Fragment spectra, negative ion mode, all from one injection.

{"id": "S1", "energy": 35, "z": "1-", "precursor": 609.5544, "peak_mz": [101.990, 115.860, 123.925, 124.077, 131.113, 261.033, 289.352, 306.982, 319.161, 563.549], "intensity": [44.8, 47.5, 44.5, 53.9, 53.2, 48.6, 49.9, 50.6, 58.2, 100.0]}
Ion formula C37H73N2O4-; adduct and structure open. This scan alone may not settle the call. Much of the strong signal is not assigned to this ion. Retention 8.9 min.

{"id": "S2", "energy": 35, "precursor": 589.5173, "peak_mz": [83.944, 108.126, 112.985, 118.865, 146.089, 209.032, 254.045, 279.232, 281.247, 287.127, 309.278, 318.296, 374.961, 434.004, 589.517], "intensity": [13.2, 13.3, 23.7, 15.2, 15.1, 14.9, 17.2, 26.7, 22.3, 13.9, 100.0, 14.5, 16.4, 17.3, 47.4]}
Ion formula probably C38H69O4-. Retention 8.4 min.

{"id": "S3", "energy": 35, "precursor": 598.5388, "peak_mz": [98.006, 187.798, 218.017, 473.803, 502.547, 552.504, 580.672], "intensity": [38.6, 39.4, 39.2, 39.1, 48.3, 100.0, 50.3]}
Likely inorganic or metal-containing ion. (p = 0.65). Retention 8.4 min.

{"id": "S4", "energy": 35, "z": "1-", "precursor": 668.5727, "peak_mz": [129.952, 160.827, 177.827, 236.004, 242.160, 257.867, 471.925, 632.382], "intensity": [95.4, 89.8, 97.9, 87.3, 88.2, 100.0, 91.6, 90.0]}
Likely inorganic or metal-containing ion. (p = 0.65). Retention 9.8 min.

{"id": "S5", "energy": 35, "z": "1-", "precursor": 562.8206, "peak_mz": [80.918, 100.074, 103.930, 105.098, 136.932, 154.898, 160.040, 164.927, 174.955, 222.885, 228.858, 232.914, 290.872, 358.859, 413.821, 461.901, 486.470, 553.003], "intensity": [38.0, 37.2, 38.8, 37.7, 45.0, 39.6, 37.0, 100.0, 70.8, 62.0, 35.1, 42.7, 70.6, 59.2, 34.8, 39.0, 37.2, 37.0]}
Likely inorganic or metal-containing ion. (p = 0.65). Retention 15.0 min.

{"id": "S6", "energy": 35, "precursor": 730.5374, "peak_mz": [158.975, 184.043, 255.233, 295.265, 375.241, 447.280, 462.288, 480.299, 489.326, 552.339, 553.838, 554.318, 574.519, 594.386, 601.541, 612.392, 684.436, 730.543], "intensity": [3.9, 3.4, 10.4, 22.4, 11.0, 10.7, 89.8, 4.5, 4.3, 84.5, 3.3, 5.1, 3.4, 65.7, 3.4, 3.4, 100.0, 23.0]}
Ion formula probably C40H77NO8P-. Much of the strong signal is not assigned to this ion. The spectrum may be mixed. Retention 8.3 min.

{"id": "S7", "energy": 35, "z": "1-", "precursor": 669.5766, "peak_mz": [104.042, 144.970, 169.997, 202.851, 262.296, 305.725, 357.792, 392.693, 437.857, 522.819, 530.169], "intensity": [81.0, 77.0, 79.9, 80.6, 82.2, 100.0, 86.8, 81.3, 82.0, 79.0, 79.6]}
Likely inorganic or metal-containing ion. (p = 0.65). Retention 9.5 min.

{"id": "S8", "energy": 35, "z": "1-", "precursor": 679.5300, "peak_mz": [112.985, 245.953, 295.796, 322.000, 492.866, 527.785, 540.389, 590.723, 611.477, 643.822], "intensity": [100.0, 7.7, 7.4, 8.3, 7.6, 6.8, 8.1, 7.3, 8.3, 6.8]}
Likely inorganic or metal-containing ion. (p = 0.65). Retention 8.6 min.

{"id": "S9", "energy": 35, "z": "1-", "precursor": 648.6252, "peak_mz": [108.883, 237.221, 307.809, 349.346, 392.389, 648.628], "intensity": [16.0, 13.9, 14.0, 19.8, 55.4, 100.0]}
Likely the lipid Cer 42:1;O2 (C42H83NO3, [M-H]-). (p = 0.72). Retention 10.5 min.
Assigned peaks: m/z 237.221 C16H29O-; m/z 349.346 C24H45O-; m/z 392.389 C26H50NO-; m/z 648.628 C42H82NO3- (precursor)

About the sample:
Source: Homo sapiens
MS platform: Obitrap ID-X Tribrid
Run details: material: tibial bone; decomposition stage: Skeletonised; clinical group: deceased body donor; time: 872 days post-mortem; method: HILIC, negative ESI, metabolomics
Study: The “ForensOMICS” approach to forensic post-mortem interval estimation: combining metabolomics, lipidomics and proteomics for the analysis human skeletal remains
